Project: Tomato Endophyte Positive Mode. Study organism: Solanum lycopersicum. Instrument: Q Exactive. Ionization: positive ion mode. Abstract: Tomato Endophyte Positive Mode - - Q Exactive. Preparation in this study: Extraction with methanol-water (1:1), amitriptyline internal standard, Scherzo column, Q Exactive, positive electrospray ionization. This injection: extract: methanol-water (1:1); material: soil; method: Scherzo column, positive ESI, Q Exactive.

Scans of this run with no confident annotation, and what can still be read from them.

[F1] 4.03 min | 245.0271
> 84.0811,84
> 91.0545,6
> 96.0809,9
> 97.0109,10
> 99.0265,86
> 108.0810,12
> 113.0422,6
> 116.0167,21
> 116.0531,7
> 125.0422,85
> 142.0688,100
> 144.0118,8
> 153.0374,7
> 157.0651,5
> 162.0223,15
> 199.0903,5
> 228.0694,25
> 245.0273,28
Small ions: 91.0545 C7H7+.

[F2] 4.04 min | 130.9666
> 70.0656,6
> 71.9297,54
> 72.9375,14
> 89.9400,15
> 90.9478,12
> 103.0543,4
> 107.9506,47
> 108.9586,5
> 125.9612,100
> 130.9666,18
Reads as inorganic or metal-containing ion. (p = 0.80)

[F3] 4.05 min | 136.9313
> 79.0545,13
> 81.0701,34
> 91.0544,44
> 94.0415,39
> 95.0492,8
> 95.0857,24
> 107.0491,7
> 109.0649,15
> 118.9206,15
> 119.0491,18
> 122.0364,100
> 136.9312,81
Losses from the precursor: H2O to 118.9206.

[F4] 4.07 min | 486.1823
> 101.0237,26 C4H5O3+
> 129.0184,18 C5H5O4+
> 129.0550,16 C6H9O3+
> 157.0139,23 C6H5O5+
> 157.0500,17 C7H9O4+
> 172.9524,24
> 175.0243,18 C6H7O6+
> 190.9630,13
> 203.0554,100 C8H11O6+
> 221.0668,11 C8H13O7+
> 308.8771,13
> 331.0671,16
> 345.9944,12
> 387.0927,39 C16H19O11+ (loss of C2H13NO3)
> 405.1033,41 C16H21O12+ (loss of C2H11NO2)
> 423.1152,24 C16H23O13+ (loss of C2H9NO)
> 441.1240,20 C16H25O14+ (loss of C2H7N)
> 486.1813,20 precursor
Ion C18H32NO14+, likely [M+NH4]+ of C18H28O14; structure open. (p = 0.83)

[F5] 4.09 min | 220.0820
> 86.0603,24 C4H8NO+
> 114.0552,10 C5H8NO2+
> 128.0708,21 C6H10NO2+ (loss of C2H4O4)
> 132.0657,100 C5H10NO3+ (loss of C3H4O3)
> 174.0766,7 C7H12NO4+ (loss of CH2O2)
> 196.9329,4
> 202.0711,5 C8H12NO5+ (loss of H2O)
> 220.0810,6 precursor
Likely 2-(1-carboxyethylamino)pentanedioic acid, CC(NC(CCC(=O)O)C(=O)O)C(=O)O (C8H13NO6, [M+H]+). Likely class: Carboxylic acids and derivatives. (p = 0.76).
Candidates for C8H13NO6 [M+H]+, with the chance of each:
- 2-(1-carboxyethylamino)pentanedioic acid, CC(NC(CCC(=O)O)C(=O)O)C(=O)O (76%)
- 2-(1-carboxypropan-2-ylamino)butanedioic acid, CC(CC(=O)O)NC(CC(=O)O)C(=O)O (4%)
- other (20%)

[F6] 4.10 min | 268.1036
> 74.0604,6 C3H8NO+
> 98.0602,4 C5H8NO+
> 116.0708,9 C5H10NO2+
> 120.0657,15 C4H10NO3+
> 132.0808,5
> 136.0621,100 C5H6N5+
> 152.0570,34 C5H6N5O+
> 162.0767,6
> 187.9160,10
> 188.9247,6
> 205.9275,11
> 206.1177,9
> 222.0966,10
> 249.8716,5
> 268.1030,27 precursor
Ion formula probably C10H14N5O4+. (p = 0.77)

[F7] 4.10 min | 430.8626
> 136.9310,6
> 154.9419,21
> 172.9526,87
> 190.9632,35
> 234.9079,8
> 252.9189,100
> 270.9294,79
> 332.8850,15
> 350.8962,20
Reads as inorganic or metal-containing ion. (p = 0.80)

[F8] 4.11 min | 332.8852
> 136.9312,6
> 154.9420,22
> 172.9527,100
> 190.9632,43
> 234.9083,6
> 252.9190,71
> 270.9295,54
Reads as inorganic or metal-containing ion. (p = 0.80)

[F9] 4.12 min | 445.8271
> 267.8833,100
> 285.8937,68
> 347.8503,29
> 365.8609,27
Reads as inorganic or metal-containing ion. (p = 0.80)

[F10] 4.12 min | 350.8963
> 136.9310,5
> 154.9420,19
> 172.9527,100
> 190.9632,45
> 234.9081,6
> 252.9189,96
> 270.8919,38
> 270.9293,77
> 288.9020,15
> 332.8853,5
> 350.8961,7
Reads as inorganic or metal-containing ion. (p = 0.80)

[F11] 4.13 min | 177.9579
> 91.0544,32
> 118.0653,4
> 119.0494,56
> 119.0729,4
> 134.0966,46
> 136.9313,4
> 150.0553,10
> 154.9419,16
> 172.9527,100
Not annotated.

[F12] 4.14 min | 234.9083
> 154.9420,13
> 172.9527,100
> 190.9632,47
Reads as inorganic or metal-containing ion. (p = 0.80)

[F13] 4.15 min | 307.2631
> 79.0545,12 C6H7+
> 81.0702,100 C6H9+
> 93.0701,14 C7H9+
> 95.0857,93 C7H11+
> 107.0857,13 C8H11+
> 109.1014,50 C8H13+
> 119.0858,7 C9H11+
> 121.1015,13 C9H13+
> 123.1171,32 C9H15+
> 131.0859,8 C10H11+
> 133.1016,7 C10H13+
> 135.1171,11 C10H15+
> 137.1328,15 C10H17+
> 149.1331,7 C11H17+
> 173.1330,8
> 243.2111,15 C18H27+ (loss of C2H8O2)
> 261.2215,19 C18H29O+ (loss of C2H6O)
> 307.2632,28 precursor
Ion C20H35O2+, likely [M+H]+ of C20H34O2; structure open. Likely class: Fatty Acyls. (p = 0.97)

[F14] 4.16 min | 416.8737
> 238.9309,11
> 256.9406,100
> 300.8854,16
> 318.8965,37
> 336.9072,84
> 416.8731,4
Reads as inorganic or metal-containing ion. (p = 0.80)

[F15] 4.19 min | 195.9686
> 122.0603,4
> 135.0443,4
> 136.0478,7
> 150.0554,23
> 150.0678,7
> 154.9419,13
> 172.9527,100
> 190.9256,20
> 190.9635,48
Reads as inorganic or metal-containing ion. A better scan would help confirm this. (p = 0.78)

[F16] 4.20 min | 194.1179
> 107.0493,12 C7H7O+ (loss of C4H9NO)
> 135.0443,94 C8H7O2+ (loss of C3H9N)
> 170.9144,9
> 188.9250,37
> 194.1180,100 precursor
Tentatively (4-carboxyphenyl)methyl-trimethylazanium, C[N+](C)(C)Cc1ccc(C(=O)O)cc1 (C11H16NO2, [M]+). (p = 0.53).
Candidates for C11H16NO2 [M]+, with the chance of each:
- (4-carboxyphenyl)methyl-trimethylazanium, C[N+](C)(C)Cc1ccc(C(=O)O)cc1 (53%)
- (3-carboxyphenyl)methyl-trimethylazanium, C[N+](C)(C)Cc1cccc(C(=O)O)c1 (3%)
- other (44%)

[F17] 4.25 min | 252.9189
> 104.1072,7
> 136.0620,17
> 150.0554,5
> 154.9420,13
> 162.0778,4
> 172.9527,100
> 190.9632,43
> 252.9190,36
Reads as inorganic or metal-containing ion. (p = 0.80)

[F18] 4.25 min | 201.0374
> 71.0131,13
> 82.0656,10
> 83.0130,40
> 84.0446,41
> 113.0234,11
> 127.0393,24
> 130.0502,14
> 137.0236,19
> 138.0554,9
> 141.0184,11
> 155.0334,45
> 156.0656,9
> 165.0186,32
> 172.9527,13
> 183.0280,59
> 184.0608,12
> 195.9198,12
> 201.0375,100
Ion formula probably C6H10NaO6+. A better scan would help confirm this.

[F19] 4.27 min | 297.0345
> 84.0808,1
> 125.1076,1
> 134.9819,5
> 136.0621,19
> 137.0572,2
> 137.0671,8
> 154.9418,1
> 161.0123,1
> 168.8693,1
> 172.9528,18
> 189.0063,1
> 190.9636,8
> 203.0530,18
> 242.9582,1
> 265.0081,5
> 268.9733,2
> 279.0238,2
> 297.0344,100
Losses from the precursor: CH4O to 265.0081, C6H10O5 to 134.9819. Small ions: 84.0808 C5H10N+.

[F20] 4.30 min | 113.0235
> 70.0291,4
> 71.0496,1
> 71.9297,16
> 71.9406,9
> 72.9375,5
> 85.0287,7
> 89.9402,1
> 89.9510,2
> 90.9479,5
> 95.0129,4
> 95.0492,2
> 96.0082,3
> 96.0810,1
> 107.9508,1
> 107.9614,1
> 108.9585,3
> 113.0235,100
Ion C5H5O3+, likely [M+H]+ of C5H4O3; structure open.

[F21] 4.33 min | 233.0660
> 71.0132,100 C3H3O2+
> 75.0444,23 C3H7O2+
> 103.0391,31 C4H7O3+
> 111.0066,39
> 117.0185,67 C4H5O4+
> 129.0185,45 C5H5O4+
> 131.0342,71 C5H7O4+
> 134.9964,16
> 143.0342,56 C6H7O4+ (loss of C3H6O3)
> 145.0135,93 C5H5O5+ (loss of C4H8O2)
> 145.0298,20
> 145.0496,19 C6H9O4+ (loss of C3H4O3)
> 146.0603,63
> 159.0291,87 C6H7O5+ (loss of C3H6O2)
> 160.9883,21
> 173.0450,48 C7H9O5+ (loss of C2H4O2)
> 194.9412,22
> 212.9511,15
Ion C9H13O7+, likely [M+H]+ of C9H12O7; structure open. (p = 0.80)

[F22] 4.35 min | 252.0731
> 104.1072,15
> 135.0668,4 C6H7N4+
> 136.0621,80 C5H6N5+
> 148.0621,15 C6H6N5+
> 162.0778,82 C7H8N5+ (loss of C2H2O4)
> 188.0570,42 C8H6N5O+ (loss of CH2O2 + H2O)
> 192.0519,36 C7H6N5O2+ (loss of C2H4O2)
> 206.0675,17 C8H8N5O2+ (loss of CH2O2)
> 234.0626,20 C9H8N5O3+ (loss of H2O)
> 252.0730,100 precursor
Tentatively 2-(9H-purin-6-ylamino)butanedioic acid, O=C(O)CC(Nc1ncnc2[nH]cnc12)C(=O)O (C9H9N5O4, [M+H]+). Likely class: Carboxylic acids and derivatives. (p = 0.60).
Candidates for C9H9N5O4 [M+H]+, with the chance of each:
- 2-(9H-purin-6-ylamino)butanedioic acid, O=C(O)CC(Nc1ncnc2[nH]cnc12)C(=O)O (60%)
- other (40%)

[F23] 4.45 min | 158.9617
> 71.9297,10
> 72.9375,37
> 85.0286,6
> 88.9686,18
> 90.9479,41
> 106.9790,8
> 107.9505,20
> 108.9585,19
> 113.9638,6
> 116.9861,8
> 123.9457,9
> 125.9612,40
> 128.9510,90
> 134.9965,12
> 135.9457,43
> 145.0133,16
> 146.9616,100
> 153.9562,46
Reads as inorganic or metal-containing ion. (p = 0.80)

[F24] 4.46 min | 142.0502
> 72.9375,11
> 90.9479,10
> 108.9585,5
> 113.9639,18
> 114.0552,100 C5H8NO2+ (loss of CO)
> 131.9745,14
> 142.0502,72 precursor
Ion formula probably C6H8NO3+. (p = 0.66)

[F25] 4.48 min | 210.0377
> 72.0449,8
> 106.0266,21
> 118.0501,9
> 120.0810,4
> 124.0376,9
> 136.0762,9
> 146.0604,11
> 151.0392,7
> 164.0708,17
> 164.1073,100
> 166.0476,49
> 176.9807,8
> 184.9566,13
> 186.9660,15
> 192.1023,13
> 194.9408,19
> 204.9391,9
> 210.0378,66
Ion C7H9NNaO5+, likely [M+Na]+ of C7H9NO5; structure open.
